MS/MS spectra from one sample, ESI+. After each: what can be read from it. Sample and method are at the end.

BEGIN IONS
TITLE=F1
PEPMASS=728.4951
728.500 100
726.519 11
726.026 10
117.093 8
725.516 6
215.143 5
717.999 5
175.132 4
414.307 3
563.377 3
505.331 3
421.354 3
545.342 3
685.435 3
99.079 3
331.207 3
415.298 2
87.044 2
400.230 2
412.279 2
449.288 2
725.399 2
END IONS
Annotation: Low-mass fragments fit 87.044 C4H7O2+. Retention 495 s.

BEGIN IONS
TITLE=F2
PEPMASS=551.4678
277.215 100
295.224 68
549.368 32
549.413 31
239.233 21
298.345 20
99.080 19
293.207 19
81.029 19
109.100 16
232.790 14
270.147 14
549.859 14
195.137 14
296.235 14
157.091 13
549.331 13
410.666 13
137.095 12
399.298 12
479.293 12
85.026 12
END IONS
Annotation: Ion formula probably C34H63O5+. A better scan would help confirm this. Retention 495 s.

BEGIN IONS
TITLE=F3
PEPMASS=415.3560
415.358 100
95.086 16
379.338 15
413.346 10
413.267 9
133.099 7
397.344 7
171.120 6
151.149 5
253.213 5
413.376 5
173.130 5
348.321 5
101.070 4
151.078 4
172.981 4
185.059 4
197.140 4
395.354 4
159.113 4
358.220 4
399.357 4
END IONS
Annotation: Ion formula probably C28H47O2+. Retention 497 s.

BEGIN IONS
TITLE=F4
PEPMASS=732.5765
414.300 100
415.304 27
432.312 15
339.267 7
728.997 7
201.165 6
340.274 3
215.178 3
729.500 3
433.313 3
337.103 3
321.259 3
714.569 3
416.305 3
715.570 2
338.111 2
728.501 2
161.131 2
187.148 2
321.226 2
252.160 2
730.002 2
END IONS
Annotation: C44H78NO7+; most likely C44H77NO7 as [M+H]+. No structure assigned. (p = 0.89). Retention 498 s.
Assigned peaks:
  339.267 C24H35O+
  414.300 C26H40NO3+
Possible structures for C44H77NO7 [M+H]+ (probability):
  17% CCCCCCC(O)CCCCCCCCCCC(=O)OC1CCC2(C)C(CCC3C2CC(O)C2(C)C(C(C)CCC(=O)NCC(=O)O)CCC32)C1 (in silico)
  4% CCCCCCCCCCCCCCCC(O)CC(=O)OC1CCC2(C)C(CCC3C2CC(O)C2(C)C(C(C)CCC(=O)NCC(=O)O)CCC32)C1 (in silico)
  79% other

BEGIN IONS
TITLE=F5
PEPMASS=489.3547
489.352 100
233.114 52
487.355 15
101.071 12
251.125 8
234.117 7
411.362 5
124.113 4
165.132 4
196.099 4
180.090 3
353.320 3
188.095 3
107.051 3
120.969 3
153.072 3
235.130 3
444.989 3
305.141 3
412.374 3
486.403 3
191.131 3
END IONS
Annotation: Ion formula probably C28H50NaO5+. (p = 0.55). Retention 498 s.
Assigned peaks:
  233.114 C12H18NaO3+
  235.130 C12H20NaO3+
  251.125 C12H20NaO4+
  353.320 C26H41+
  489.352 C28H50NaO5+ precursor

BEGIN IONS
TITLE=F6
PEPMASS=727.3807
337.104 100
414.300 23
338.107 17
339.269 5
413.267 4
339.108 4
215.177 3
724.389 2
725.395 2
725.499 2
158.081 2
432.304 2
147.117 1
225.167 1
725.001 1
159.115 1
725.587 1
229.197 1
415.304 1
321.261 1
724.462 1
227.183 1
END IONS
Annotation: Tentative formulas, best first: C34H60N2NaO11S+ 0.16. Retention 499 s.

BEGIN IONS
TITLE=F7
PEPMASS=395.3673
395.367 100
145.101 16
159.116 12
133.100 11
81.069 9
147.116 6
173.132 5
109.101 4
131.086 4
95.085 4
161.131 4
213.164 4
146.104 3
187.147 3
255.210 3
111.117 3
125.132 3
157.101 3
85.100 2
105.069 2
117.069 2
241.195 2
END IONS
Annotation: Ion formula probably C29H47+. (p = 0.88). Retention 500 s.
Assigned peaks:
  81.069 C6H9+
  95.085 C7H11+
  105.069 C8H9+
  109.101 C8H13+
  111.117 C8H15+
  117.069 C9H9+
  125.132 C9H17+
  131.086 C10H11+
  133.100 C10H13+
  145.101 C11H13+
  147.116 C11H15+
  157.101 C12H13+
  159.116 C12H15+
  161.131 C12H17+
  173.132 C13H17+
  187.147 C14H19+
  213.164 C16H21+
  241.195 C18H25+
  255.210 C19H27+
  395.367 C29H47+ precursor
Possible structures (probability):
  19% Ikshusterol, CCC(CCC(C)C1CCC2C3C(O)C=C4CC(O)CCC4(C)C3CCC12C)C(C)C as [M+H-2H2O]+
  4% Stigmast-4-ene-3,6-diol, CCC(CCC(C)C1CCC2C3CC(O)C4=CC(O)CCC4(C)C3CCC12C)C(C)C as [M+H-2H2O]+
  4% CCC(CCC(C)C1CCC2C3C=CC4=CC=CCC4(C)C3CCC12C)C(C)C as [M+H]+
  73% other

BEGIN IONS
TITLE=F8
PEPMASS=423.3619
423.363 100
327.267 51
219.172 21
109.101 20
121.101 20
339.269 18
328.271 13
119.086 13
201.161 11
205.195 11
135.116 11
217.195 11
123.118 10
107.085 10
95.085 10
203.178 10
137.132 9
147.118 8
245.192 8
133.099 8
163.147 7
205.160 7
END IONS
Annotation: C30H47O+; most likely C30H46O as [M+H]+. No structure assigned. (p = 0.83). Retention 501 s.
Assigned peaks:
  95.085 C7H11+
  107.085 C8H11+
  109.101 C8H13+
  119.086 C9H11+
  121.101 C9H13+
  135.116 C10H15+
  137.132 C10H17+
  163.147 C12H19+
  205.195 C15H25+
  217.195 C16H25+
  327.267 C23H35O+ (C7H12 lost)
  423.363 C30H47O+ precursor

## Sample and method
Organism: Homo sapiens
Mass spectrometer: maXis
Material: feces
Title: Danone fermentation study
Repository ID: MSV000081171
